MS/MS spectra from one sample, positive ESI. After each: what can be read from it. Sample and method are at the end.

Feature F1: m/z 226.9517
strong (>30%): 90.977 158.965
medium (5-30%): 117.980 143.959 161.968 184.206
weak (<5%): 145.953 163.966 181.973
Likely inorganic or metal-containing ion. Confidence 0.80. RT = 866 s

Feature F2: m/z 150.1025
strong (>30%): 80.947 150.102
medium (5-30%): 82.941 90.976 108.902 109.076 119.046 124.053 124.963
Composition C8H12N3+; not identified further. This scan alone may not settle the call. RT = 866 s

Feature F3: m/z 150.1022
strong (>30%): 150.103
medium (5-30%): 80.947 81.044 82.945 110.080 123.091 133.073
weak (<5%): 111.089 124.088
Best ion formula, uncertain: C8H12N3+. This scan alone may not settle the call. RT = 867 s

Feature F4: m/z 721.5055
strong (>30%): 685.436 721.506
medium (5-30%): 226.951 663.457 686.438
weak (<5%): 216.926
Best ion formula, uncertain: C44H70N2O4P+. This ion alone may not settle the call. Some main peaks are unassigned, so the spectrum may be mixed. RT = 861 s

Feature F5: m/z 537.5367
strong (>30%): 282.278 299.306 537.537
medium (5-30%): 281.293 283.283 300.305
[M+H]+ of C34H68N2O2; a weak lead is N-[2-(hexadecanoylamino)ethyl]hexadecanamide, CCCCCCCCCCCCCCCC(=O)NCCNC(=O)CCCCCCCCCCCCCCC or something close to it. Class: Fatty Acyls. Confidence 0.66. RT = 858 s.
Chance of each structure for C34H68N2O2 [M+H]+: N-[2-(hexadecanoylamino)ethyl]hexadecanamide, CCCCCCCCCCCCCCCC(=O)NCCNC(=O)CCCCCCCCCCCCCCC 0.66 | something else 0.34
Assigned peaks: 281.293 C18H37N2+ | 282.278 C18H36NO+ | 299.306 C18H39N2O+ | 537.537 C34H69N2O2+ (precursor)

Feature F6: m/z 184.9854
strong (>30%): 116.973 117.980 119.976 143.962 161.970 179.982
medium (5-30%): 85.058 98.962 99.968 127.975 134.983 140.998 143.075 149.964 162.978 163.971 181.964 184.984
Likely inorganic or metal-containing ion. Confidence 0.80. RT = 854 s

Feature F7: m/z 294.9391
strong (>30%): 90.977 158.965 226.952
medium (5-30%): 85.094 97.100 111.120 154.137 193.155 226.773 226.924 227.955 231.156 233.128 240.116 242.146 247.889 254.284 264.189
Likely inorganic or metal-containing ion. Confidence 0.80. RT = 866 s

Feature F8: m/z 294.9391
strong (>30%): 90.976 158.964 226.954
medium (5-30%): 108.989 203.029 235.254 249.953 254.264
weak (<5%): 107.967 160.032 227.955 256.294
Likely inorganic or metal-containing ion. Confidence 0.80. RT = 868 s

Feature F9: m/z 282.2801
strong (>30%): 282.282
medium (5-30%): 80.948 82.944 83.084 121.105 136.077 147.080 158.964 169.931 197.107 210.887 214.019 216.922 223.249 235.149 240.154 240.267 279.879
Small ions: 83.084 C6H11+. No formula scored well. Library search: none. RT = 856 s

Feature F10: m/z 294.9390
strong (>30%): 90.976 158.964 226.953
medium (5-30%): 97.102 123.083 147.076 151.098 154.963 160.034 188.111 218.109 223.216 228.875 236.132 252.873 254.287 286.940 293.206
Likely inorganic or metal-containing ion. Confidence 0.80. RT = 857 s

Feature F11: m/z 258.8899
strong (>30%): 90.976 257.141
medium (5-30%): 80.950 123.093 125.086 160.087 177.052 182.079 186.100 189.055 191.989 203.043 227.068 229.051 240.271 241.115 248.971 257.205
Probably not a sample metabolite as such: salt cluster ion, CH5O4Cl2Na3K+. This scan alone may not settle the call. Confidence 0.94. RT = 856 s

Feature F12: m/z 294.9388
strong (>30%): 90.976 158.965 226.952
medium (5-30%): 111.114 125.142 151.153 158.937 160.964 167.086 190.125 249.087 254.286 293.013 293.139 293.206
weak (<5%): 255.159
Likely inorganic or metal-containing ion. Confidence 0.80. RT = 862 s

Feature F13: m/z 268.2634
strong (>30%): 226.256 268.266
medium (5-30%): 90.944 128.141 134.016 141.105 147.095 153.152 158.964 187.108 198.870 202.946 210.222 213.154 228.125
Best ion formula, uncertain: C17H34NO+. This scan alone may not settle the call. RT = 862 s

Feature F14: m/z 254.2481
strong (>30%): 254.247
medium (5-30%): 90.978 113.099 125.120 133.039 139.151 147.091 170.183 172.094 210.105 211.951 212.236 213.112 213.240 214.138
Best ion formula, uncertain: C16H32NO+. This scan alone may not settle the call. RT = 854 s

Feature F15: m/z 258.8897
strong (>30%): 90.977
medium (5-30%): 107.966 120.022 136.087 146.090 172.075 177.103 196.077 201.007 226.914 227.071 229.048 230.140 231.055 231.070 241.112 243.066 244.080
Probably not a sample metabolite as such: salt cluster ion, CH5O4Cl2Na3K+. This scan alone may not settle the call. Confidence 0.94. RT = 854 s

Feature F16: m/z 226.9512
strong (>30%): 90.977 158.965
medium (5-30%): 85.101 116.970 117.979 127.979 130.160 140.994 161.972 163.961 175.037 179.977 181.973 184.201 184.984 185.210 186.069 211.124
Likely inorganic or metal-containing ion. Confidence 0.80. RT = 865 s

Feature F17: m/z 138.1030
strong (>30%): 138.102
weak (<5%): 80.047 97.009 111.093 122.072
Likely formula C7H11N3 ([M+H]+, ion C7H12N3+). Confidence 0.90. RT = 868 s.
Chance of each structure for C7H11N3 [M+H]+: 5-N,5-N-dimethylpyridine-2,5-diamine, CN(C)c1ccc(N)nc1 0.18 | 4,5-di(ethylidene)-1H-imidazol-2-amine, CC=c1nc(N)[nH]c1=CC 0.06 | 2,4-dimethylpyridine-3,5-diamine, Cc1ncc(N)c(C)c1N 0.04 | something else 0.72
Assigned peaks: 111.093 C6H11N2+ | 122.072 C6H8N3+ | 138.102 C7H12N3+ (precursor)

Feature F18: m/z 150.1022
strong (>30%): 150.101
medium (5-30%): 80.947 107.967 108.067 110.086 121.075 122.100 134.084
Best ion formula, uncertain: C8H12N3+. This scan alone may not settle the call. RT = 854 s

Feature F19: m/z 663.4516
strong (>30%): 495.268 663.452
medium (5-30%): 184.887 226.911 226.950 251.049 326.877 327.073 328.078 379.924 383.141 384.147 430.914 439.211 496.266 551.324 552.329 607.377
[M+H]+ of C42H63O4P; a weak lead is Tris(2,4-di-tert-butylphenyl)phosphate, CC(C)(C)c1ccc(OP(=O)(Oc2ccc(C(C)(C)C)cc2C(C)(C)C)Oc2ccc(C(C)(C)C)cc2C(C)(C)C)c(C(C)(C)C)c1 or something close to it. RT = 861 s

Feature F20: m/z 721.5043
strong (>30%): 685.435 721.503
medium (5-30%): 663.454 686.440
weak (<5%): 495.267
Best ion formula, uncertain: C44H70N2O4P+. This ion alone may not settle the call. Some main peaks are unassigned, so the spectrum may be mixed. RT = 860 s

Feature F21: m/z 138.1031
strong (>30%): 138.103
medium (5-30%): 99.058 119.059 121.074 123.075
Composition C7H12N3+; not identified further. This scan alone may not settle the call. RT = 867 s

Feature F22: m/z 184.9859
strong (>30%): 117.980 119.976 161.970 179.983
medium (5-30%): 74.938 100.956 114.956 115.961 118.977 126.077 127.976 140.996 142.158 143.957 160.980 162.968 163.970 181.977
Likely inorganic or metal-containing ion. Confidence 0.80. RT = 853 s

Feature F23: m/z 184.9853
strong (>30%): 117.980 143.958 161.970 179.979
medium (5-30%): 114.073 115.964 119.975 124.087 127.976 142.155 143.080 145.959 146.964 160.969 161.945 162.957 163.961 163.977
Likely inorganic or metal-containing ion. Confidence 0.80. RT = 852 s

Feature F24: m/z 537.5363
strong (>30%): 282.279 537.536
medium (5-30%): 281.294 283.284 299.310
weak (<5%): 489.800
[M+H]+ of C34H68N2O2; a weak lead is N-[2-(hexadecanoylamino)ethyl]hexadecanamide, CCCCCCCCCCCCCCCC(=O)NCCNC(=O)CCCCCCCCCCCCCCC or something close to it. Class: Fatty Acyls. Confidence 0.69. RT = 859 s.
Chance of each structure for C34H68N2O2 [M+H]+: N-[2-(hexadecanoylamino)ethyl]hexadecanamide, CCCCCCCCCCCCCCCC(=O)NCCNC(=O)CCCCCCCCCCCCCCC 0.69 | something else 0.31
Assigned peaks: 281.294 C18H37N2+ | 282.279 C18H36NO+ | 537.536 C34H69N2O2+ (precursor)

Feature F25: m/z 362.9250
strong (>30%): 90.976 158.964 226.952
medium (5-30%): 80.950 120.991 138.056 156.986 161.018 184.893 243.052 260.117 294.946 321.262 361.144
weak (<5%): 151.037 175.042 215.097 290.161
Likely inorganic or metal-containing ion. Confidence 0.80. RT = 868 s

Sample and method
Organism: Citrus sinensis
Instrument: maXis 4G
Preparation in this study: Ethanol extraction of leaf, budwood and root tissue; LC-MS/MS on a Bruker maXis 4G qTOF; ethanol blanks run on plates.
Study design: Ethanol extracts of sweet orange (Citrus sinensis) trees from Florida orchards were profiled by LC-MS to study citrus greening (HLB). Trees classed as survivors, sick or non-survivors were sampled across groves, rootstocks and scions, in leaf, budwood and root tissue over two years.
Health: Sick
Strain: Hamlin scion
Setting: orchard grove
Extract: ethanol
Genotype: rootstock Swingle
Material: Roots
Disease rating: 3.5
Dataset: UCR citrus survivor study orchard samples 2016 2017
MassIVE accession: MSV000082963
